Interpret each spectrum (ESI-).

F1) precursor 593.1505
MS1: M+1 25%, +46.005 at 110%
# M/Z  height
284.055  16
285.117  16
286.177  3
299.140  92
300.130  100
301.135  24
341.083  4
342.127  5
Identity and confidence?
Tentative composition C27H29O15-. This ion alone may not settle the call. Some main peaks are unassigned, so the spectrum may be mixed. Elutes at 2787 s. Collision energy 35.

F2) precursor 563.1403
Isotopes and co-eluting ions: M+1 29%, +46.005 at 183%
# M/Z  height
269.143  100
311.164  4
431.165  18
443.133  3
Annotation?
Ion formula C26H27O14-; adduct and structure open. This scan alone may not settle the call. Some main peaks are unassigned, so the spectrum may be mixed. Elutes at 2786 s. Collision energy 35.

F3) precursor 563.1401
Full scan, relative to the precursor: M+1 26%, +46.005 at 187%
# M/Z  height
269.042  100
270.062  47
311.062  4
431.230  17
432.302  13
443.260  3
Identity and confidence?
Ion formula C26H27O14-; adduct and structure open. This scan alone may not settle the call. Elutes at 2781 s. Collision energy 35.

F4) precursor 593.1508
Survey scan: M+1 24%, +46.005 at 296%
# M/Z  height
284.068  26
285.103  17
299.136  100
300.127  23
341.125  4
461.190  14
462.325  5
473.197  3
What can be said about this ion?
Tentative composition C27H29O15-. This scan alone may not settle the call. Elutes at 2771 s. Collision energy 35.

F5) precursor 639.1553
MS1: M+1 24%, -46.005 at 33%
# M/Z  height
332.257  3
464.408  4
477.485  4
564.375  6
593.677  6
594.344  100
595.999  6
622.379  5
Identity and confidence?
Tentative composition C28H31O17-. This scan alone may not settle the call. Some main peaks are unassigned, so the spectrum may be mixed. Elutes at 2766 s. Collision energy 35.

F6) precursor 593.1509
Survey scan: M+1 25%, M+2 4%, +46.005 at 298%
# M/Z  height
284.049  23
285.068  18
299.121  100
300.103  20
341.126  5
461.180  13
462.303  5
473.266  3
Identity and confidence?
Tentative composition C27H29O15-. This scan alone may not settle the call. Some main peaks are unassigned, so the spectrum may be mixed. Elutes at 2772 s. Collision energy 35.

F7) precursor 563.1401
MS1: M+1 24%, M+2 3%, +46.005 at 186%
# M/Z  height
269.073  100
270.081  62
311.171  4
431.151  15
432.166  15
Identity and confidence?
Ion formula C26H27O14-; adduct and structure open. This scan alone may not settle the call. Some main peaks are unassigned, so the spectrum may be mixed. Elutes at 2780 s. Collision energy 35.

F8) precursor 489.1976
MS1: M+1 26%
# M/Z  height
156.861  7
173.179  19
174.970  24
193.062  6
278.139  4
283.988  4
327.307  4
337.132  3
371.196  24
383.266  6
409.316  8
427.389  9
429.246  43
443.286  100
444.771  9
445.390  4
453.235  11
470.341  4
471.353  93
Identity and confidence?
Tentative composition C22H33O12-. This scan alone may not settle the call. Some main peaks are unassigned, so the spectrum may be mixed. Elutes at 2779 s. Collision energy 35.

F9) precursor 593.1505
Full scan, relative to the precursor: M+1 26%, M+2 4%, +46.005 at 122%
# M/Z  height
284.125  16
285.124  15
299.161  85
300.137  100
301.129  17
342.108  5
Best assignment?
Tentative composition C27H29O15-. This ion alone may not settle the call. Elutes at 2789 s. Collision energy 35.
Peak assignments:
301.129: C14H21O7-
300.137: C18H20O4-•

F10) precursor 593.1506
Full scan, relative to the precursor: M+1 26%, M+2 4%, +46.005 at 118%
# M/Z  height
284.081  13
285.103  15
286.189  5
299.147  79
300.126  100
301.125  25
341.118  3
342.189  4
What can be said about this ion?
Tentative composition C27H29O15-. This ion alone may not settle the call. Some main peaks are unassigned, so the spectrum may be mixed. Elutes at 2785 s. Collision energy 35.

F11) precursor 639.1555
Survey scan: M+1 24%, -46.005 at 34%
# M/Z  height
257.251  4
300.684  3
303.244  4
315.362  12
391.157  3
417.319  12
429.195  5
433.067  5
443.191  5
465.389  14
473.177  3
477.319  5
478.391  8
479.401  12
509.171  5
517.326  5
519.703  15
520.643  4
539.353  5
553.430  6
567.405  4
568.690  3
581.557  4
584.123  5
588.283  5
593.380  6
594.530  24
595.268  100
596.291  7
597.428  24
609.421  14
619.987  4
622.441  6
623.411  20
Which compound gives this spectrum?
Tentative composition C28H31O17-. Some main peaks are unassigned, so the spectrum may be mixed. Elutes at 2773 s. Collision energy 35.

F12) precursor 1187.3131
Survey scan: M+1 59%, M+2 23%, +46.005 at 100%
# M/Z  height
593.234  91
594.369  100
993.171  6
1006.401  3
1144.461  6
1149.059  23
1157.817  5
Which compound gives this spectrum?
Tentative composition C54H59O30-. This ion alone may not settle the call. Some main peaks are unassigned, so the spectrum may be mixed. Elutes at 2788 s. Collision energy 35.

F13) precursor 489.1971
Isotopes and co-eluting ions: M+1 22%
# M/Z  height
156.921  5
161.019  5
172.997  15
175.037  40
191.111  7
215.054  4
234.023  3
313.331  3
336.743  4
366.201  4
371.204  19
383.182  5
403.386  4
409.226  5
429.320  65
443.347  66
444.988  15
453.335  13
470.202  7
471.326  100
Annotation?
Tentative composition C22H33O12-. This scan alone may not settle the call. Some main peaks are unassigned, so the spectrum may be mixed. Elutes at 2778 s. Collision energy 35.

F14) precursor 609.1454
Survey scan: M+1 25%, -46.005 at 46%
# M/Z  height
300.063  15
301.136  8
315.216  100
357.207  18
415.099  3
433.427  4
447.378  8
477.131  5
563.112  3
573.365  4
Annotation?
Ion formula C27H29O16-; adduct and structure open. This scan alone may not settle the call. Some main peaks are unassigned, so the spectrum may be mixed. Elutes at 2788 s. Collision energy 35.

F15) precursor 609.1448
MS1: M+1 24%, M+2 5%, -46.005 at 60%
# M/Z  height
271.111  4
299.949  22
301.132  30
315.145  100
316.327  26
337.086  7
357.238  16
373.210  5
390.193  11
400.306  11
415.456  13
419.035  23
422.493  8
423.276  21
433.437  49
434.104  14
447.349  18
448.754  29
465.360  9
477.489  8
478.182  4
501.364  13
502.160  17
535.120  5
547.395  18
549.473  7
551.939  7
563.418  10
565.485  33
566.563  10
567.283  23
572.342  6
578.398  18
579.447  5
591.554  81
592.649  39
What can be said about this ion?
Tentative composition C27H29O16-. This scan alone may not settle the call. Some main peaks are unassigned, so the spectrum may be mixed. Elutes at 2764 s. Collision energy 35.

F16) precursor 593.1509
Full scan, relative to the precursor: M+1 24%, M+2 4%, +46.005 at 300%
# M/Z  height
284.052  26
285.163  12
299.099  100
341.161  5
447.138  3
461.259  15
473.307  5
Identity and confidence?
Tentative composition C27H29O15-. This scan alone may not settle the call. Elutes at 2765 s. Collision energy 35.
Peak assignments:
299.099: C10H19O10-
Structure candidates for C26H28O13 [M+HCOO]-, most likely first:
COc1ccc2c(c1OC)OC1c3ccc(OC4OC(COC(=O)CC(=O)O)C(O)C(O)C4O)cc3OCC21 (0.14)
none of these (0.86)

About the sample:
Listed for the study as a whole: Petroselinum crispum, blank sample
MS platform: LTQ-FT (Thermo Fisher Scientific)
Sample metadata: tissue: shoot; treatment: cultivation shelf grown, 34S labeled; cultivar: Paramount
Project: LC-MS analysis of parsley
